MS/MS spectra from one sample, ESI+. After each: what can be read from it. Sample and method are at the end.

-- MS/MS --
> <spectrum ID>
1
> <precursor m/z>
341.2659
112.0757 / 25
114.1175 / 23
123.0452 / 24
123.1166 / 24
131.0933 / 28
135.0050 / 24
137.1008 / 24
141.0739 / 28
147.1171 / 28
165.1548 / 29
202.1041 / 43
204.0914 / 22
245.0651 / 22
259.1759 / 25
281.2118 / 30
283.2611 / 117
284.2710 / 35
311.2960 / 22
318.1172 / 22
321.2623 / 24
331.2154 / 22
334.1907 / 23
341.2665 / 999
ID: Neutral losses: HF to 321.2623. By mass alone: 123.1166 C9H15+, 123.0452 C7H7O2+. Retention time: 402 s.

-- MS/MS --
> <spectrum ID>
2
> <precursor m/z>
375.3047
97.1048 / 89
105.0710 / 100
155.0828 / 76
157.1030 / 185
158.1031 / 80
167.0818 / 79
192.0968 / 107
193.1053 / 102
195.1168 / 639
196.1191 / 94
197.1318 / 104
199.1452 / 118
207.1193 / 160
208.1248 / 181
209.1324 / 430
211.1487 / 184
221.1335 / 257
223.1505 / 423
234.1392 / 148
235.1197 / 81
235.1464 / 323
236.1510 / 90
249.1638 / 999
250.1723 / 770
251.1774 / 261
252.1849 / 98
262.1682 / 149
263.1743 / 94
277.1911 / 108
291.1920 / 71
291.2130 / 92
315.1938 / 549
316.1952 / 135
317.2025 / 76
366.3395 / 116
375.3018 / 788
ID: Tentative formulas, best first: C28H39+ (score 0.67, explains 45%). Under C28H39+: fragments: 291.2130 C22H27+, 249.1638 C19H21+, 221.1335 C17H17+, 211.1487 C16H19+, 209.1324 C16H17+, 195.1168 C15H15+, 105.0710 C8H9+. Retention time: 393 s.

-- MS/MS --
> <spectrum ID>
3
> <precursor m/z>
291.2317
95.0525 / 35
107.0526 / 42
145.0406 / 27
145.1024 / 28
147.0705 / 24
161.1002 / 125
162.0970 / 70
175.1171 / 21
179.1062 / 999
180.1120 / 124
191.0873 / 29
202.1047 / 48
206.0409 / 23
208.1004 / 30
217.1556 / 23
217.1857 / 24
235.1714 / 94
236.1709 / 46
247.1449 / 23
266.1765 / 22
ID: Ion formula probably C19H31O2+. Estimated probability 0.71. Retention time: 422 s.
Possible structures for C19H30O2 [M+H]+ (probability): octyl 4-butylbenzoate, CCCCCCCCOC(=O)c1ccc(CCCC)cc1 (12%); octyl 4-tert-butylbenzoate, CCCCCCCCOC(=O)c1ccc(C(C)(C)C)cc1 (8%); CCCCCCC(C)OC(=O)c1ccc(CCCC)cc1 (in silico) (3%); 2-ethylhexyl 4-butylbenzoate, CCCCc1ccc(C(=O)OCC(CC)CCCC)cc1 (3%); something else (74%)
Annotated peaks: 179.1062 = C11H15O2+; 235.1714 = C15H23O2+ (C4H8 lost)

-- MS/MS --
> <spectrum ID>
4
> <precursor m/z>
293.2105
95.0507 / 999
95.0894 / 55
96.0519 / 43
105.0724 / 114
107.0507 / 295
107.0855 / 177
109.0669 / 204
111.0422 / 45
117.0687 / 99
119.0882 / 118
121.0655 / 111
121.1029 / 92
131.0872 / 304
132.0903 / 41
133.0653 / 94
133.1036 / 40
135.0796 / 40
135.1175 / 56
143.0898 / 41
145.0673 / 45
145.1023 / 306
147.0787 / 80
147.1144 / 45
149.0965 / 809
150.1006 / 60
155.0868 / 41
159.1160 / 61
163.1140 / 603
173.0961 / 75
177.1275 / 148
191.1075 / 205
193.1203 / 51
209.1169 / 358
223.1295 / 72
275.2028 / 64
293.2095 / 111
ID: By mass alone: 145.1023 C11H13+, 135.1175 C10H15+, 107.0855 C8H11+. Retention time: 413 s.

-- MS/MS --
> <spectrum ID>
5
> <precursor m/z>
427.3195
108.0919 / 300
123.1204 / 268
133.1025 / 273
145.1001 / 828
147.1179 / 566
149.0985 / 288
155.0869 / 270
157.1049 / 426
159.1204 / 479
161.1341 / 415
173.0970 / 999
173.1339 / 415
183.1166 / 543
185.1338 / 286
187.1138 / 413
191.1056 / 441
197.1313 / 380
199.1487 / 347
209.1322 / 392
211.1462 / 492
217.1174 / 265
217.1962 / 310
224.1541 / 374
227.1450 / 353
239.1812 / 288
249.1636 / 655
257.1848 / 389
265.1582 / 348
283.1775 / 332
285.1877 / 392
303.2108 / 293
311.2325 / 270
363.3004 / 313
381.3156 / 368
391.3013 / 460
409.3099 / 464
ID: Ion formula probably C28H43O3+. Retention time: 400 s.

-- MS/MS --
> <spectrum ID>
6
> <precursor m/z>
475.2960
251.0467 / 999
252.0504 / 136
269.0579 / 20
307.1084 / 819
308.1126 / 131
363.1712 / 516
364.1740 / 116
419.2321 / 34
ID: Ion C28H44O4P+, likely [M+H]+ of C28H43O4P; structure open. Estimated probability 0.90. Retention time: 419 s.
Possible structures for C28H43O4P [M+H]+ (probability): bis(2,4-ditert-butylphenyl) hydrogen phosphate, CC(C)(C)c1ccc(OP(=O)(O)Oc2ccc(C(C)(C)C)cc2C(C)(C)C)c(C(C)(C)C)c1 (30%); bis(2,6-ditert-butylphenyl) hydrogen phosphate, CC(C)(C)c1cccc(C(C)(C)C)c1OP(=O)(O)Oc1c(C(C)(C)C)cccc1C(C)(C)C (7%); CC(C)(C)CC(C)(C)c1ccc(OP(=O)(O)Oc2ccc(C(C)(C)CC(C)(C)C)cc2)cc1 (4%); bis(3,5-ditert-butylphenyl) hydrogen phosphate, CC(C)(C)c1cc(OP(=O)(O)Oc2cc(C(C)(C)C)cc(C(C)(C)C)c2)cc(C(C)(C)C)c1 (3%); something else (56%)
Annotated peaks: 251.0467 = C12H12O4P+; 307.1084 = C16H20O4P+; 363.1712 = C20H28O4P+

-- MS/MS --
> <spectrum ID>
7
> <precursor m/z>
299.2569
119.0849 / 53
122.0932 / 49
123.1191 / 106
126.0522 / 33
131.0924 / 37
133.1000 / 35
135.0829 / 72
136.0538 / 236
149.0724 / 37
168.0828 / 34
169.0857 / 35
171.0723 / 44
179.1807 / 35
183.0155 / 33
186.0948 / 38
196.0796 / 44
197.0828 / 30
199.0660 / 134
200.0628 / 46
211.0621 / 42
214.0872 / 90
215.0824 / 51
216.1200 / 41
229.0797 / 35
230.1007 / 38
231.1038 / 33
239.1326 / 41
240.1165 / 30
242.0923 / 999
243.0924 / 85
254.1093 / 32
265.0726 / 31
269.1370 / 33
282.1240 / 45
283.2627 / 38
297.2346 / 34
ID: Ion formula probably C18H35O3+. A better scan would help confirm this. Some main peaks are unassigned, so the spectrum may be mixed. Retention time: 411 s.

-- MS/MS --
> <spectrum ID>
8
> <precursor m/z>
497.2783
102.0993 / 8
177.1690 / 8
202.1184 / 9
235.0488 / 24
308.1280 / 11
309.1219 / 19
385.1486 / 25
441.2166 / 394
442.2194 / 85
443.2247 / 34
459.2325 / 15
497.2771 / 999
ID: Tentatively Cc1c(C)c(S(=O)(=O)NC(N)=NCCCC(N)C(=O)OC(C)(C)C)c(C)c2c1OC(C)(C)CC2 (C24H40N4O5S, [M+H]+). A better scan would help confirm this. Estimated probability 0.54. Retention time: 420 s.
Possible structures for C24H40N4O5S [M+H]+ (probability): Cc1c(C)c(S(=O)(=O)NC(N)=NCCCC(N)C(=O)OC(C)(C)C)c(C)c2c1OC(C)(C)CC2 (54%); something else (46%)
Annotated peaks: 441.2166 = C20H33N4O5S+ (C4H8 lost); 497.2771 = C24H41N4O5S+ (precursor)

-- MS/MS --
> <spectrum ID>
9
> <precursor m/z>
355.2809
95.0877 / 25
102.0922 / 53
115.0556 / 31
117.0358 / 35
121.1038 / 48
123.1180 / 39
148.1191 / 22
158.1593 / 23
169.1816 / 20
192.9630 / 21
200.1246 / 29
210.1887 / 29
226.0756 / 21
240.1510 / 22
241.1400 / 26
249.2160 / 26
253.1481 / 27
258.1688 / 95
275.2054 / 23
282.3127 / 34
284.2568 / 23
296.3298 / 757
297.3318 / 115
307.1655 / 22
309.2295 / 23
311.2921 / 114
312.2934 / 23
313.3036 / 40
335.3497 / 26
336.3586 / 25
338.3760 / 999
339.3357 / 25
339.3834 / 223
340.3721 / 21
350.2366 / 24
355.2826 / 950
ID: Neutral losses: CO2 to 311.2921. By mass alone: 102.0922 C5H12NO+. Retention time: 424 s.

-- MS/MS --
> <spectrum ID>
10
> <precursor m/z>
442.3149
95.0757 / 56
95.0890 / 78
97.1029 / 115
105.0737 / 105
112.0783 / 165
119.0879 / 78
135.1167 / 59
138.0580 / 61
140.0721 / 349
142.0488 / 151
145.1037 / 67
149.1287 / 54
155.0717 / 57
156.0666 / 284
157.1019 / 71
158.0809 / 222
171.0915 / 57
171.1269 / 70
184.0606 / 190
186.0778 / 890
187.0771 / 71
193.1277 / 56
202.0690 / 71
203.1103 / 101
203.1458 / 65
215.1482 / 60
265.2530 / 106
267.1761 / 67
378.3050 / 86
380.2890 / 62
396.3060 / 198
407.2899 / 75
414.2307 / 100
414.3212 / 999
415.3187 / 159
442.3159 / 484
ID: Ion formula probably C24H44NO6+. A better scan would help confirm this. Estimated probability 0.79. Retention time: 395 s.
Annotated peaks: 135.1167 = C10H15+; 140.0721 = C7H10NO2+; 155.0717 = C8H11O3+; 156.0666 = C7H10NO3+; 157.1019 = C12H13+; 158.0809 = C7H12NO3+; 184.0606 = C8H10NO4+; 186.0778 = C8H12NO4+; 187.0771 = C12H11O2+; 265.2530 = C18H33O+; 414.3212 = C23H44NO5+ (CO lost); 442.3159 = C24H44NO6+ (precursor)

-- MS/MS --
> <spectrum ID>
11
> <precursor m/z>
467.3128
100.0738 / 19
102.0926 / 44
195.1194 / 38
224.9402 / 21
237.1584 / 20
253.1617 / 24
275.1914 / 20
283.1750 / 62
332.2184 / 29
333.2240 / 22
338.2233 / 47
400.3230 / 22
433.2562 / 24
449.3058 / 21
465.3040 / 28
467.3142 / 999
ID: Ion formula probably C28H44NaO4+. This ion alone may not settle the call. Retention time: 401 s.

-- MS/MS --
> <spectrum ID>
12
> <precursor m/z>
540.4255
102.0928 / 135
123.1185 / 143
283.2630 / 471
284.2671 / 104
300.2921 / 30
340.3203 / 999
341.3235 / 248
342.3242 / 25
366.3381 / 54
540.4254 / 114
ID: Ion C31H58NO6+, likely [M+H]+ of C31H57NO6; structure open. Estimated probability 0.81. Retention time: 410 s.
Possible structures for C31H57NO6 [M+H]+ (probability): CCCCCCCCCCCCCCCC(=O)OCCN1C(C)(C)CC(OC(=O)CCC(=O)O)CC1(C)C (in silico) (23%); something else (77%)
Annotated peaks: 102.0928 = C5H12NO+; 283.2630 = C18H35O2+; 340.3203 = C21H42NO2+; 366.3381 = C23H44NO2+; 540.4254 = C31H58NO6+ (precursor)

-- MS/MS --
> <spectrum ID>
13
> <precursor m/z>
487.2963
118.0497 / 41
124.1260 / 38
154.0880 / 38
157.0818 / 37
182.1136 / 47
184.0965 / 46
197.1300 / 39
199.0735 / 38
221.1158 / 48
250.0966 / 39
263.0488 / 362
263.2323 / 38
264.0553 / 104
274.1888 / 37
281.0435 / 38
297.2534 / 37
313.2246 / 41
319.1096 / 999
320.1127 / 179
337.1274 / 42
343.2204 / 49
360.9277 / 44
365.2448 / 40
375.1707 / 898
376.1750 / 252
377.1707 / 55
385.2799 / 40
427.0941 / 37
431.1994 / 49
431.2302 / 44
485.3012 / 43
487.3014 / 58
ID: Tentatively CC(C)(C)c1cc2c(c(C(C)(C)C)c1)OP(=O)(O)Oc1c(cc(C(C)(C)C)cc1C(C)(C)C)C2 (C29H43O4P, [M+H]+). A better scan would help confirm this. Estimated probability 0.53. Retention time: 410 s.
Possible structures for C29H43O4P [M+H]+ (probability): CC(C)(C)c1cc2c(c(C(C)(C)C)c1)OP(=O)(O)Oc1c(cc(C(C)(C)C)cc1C(C)(C)C)C2 (53%); something else (47%)
Annotated peaks: 264.0553 = C13H13O4P+•; 319.1096 = C17H20O4P+; 487.3014 = C29H44O4P+ (precursor)

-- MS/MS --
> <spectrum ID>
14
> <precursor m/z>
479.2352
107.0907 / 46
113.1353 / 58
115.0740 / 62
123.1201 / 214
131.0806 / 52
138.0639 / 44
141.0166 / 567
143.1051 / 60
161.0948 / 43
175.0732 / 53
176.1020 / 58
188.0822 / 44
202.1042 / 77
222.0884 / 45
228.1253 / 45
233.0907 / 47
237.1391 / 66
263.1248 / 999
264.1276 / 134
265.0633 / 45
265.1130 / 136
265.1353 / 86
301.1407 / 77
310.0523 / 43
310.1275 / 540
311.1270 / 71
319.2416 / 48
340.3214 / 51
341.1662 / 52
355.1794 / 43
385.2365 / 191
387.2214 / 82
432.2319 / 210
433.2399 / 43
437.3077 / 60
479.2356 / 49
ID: Ion formula probably C22H36N2NaO8+. Estimated probability 0.77. Retention time: 404 s.
Annotated peaks: 141.0166 = C4H6NaO4+; 161.0948 = C9H14NaO+; 228.1253 = C11H18NO4+; 233.0907 = C10H14N2NaO3+; 237.1391 = C16H17N2+; 310.0523 = C11H13NNaO8+; 385.2365 = C19H33N2O6+ (C3H3NaO2 lost); 479.2356 = C22H36N2NaO8+ (precursor)

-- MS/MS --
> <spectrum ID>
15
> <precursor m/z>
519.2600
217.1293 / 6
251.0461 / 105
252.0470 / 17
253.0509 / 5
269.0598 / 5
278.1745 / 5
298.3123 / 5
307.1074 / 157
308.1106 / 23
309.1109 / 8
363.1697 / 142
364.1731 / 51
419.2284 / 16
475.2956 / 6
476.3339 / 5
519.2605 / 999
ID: Ion formula probably C24H40N4NaO5S+. This ion alone may not settle the call. Estimated probability 0.58. Retention time: 419 s.

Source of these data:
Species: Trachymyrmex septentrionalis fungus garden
Acquired on: maXis
Study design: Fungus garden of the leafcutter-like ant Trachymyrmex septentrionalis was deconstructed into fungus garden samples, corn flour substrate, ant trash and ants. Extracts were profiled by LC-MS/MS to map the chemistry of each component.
Extract: dichloromethane:methanol 2:1
Method: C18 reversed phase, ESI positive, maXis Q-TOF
Material: fungus garden
Title: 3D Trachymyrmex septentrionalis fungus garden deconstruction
